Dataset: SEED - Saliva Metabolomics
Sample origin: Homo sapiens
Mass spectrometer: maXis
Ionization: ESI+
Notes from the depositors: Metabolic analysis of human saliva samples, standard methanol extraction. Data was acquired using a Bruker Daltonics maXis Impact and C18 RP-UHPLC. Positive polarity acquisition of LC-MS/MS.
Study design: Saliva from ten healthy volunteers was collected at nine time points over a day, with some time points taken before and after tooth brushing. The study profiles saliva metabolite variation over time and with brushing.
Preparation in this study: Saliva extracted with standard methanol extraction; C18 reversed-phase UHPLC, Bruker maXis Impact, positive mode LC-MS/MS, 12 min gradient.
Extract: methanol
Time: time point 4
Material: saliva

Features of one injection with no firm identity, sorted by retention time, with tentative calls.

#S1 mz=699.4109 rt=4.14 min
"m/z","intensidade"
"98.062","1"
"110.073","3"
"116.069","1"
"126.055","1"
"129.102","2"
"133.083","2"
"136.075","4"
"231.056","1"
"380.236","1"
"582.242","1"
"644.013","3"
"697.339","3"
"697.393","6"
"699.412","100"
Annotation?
Candidate ion formulas, none certain: C42H53F2N4O3+ 0.28.

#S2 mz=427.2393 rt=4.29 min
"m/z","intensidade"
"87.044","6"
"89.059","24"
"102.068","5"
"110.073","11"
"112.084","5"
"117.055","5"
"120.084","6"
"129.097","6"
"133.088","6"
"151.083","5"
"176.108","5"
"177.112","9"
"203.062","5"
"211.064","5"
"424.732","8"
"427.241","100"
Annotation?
By mass alone: 117.055 C5H9O3+, 89.059 C4H9O2+, 87.044 C4H7O2+. Commonly read as 89.059 (polyethylene glycol unit), though other structures fit.

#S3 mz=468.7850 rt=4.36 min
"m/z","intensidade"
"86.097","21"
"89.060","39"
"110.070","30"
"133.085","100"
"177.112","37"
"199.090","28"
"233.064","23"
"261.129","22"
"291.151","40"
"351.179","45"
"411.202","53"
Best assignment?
By mass alone: 89.060 C4H9O2+, 86.097 C5H12N+. Commonly read as 89.060 (polyethylene glycol unit), 86.097 (leucine or isoleucine immonium), though other structures fit.

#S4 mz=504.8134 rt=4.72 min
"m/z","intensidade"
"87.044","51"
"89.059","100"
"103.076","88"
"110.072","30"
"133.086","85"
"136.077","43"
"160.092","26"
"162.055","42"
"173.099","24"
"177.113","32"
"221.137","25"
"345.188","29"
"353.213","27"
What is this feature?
By mass alone: 133.086 C6H13O3+, 103.076 C5H11O2+, 89.059 C4H9O2+, 87.044 C4H7O2+. Commonly read as 133.086 (polyethylene glycol unit), 89.059 (polyethylene glycol unit), though other structures fit.

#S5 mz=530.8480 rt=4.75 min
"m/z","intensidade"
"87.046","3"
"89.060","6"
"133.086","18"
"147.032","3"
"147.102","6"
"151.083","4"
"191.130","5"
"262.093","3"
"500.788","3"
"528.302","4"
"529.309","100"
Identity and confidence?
By mass alone: 147.102 C7H15O3+, 133.086 C6H13O3+, 89.060 C4H9O2+. Commonly read as 133.086 (polyethylene glycol unit), though other structures fit.

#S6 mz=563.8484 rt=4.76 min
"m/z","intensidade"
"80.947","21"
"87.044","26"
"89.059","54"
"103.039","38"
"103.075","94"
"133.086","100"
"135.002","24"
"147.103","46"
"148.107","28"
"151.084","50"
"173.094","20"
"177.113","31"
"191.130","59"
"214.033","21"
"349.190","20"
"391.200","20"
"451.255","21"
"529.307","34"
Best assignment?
By mass alone: 148.107 C5H14N3O2+, 103.039 C4H7O3+, 89.059 C4H9O2+, 87.044 C4H7O2+. Commonly read as 89.059 (polyethylene glycol unit), though other structures fit.

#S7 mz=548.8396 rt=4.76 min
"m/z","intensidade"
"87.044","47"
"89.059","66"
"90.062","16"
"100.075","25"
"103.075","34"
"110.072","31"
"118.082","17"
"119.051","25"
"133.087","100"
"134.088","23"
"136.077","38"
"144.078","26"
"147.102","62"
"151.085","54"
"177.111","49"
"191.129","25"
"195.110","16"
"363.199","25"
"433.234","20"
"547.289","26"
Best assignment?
By mass alone: 133.087 C6H13O3+, 89.059 C4H9O2+, 87.044 C4H7O2+. Commonly read as 133.087 (polyethylene glycol unit), 89.059 (polyethylene glycol unit), though other structures fit.

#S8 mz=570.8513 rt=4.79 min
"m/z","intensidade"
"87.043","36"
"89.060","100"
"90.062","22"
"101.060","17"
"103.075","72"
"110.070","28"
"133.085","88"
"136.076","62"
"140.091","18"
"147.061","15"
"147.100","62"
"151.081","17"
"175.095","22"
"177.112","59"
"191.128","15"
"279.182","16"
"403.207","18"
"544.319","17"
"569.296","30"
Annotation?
By mass alone: 136.076 C8H10NO+, 101.060 C5H9O2+, 89.060 C4H9O2+, 87.043 C4H7O2+. Commonly read as 136.076 (tyrosine immonium), 89.060 (polyethylene glycol unit), though other structures fit.

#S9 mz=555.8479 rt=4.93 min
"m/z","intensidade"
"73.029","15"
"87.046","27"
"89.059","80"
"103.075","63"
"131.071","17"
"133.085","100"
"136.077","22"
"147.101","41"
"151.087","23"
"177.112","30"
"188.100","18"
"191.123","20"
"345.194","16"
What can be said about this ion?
By mass alone: 131.071 C6H11O3+, 89.059 C4H9O2+, 73.029 C3H5O2+. Commonly read as 89.059 (polyethylene glycol unit), though other structures fit.

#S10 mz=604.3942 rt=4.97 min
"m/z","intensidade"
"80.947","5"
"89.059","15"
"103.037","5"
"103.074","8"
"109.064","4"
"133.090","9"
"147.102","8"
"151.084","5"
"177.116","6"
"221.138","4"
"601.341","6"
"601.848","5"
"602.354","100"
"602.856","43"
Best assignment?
By mass alone: 147.102 C7H15O3+, 89.059 C4H9O2+. Commonly read as 89.059 (polyethylene glycol unit), though other structures fit.
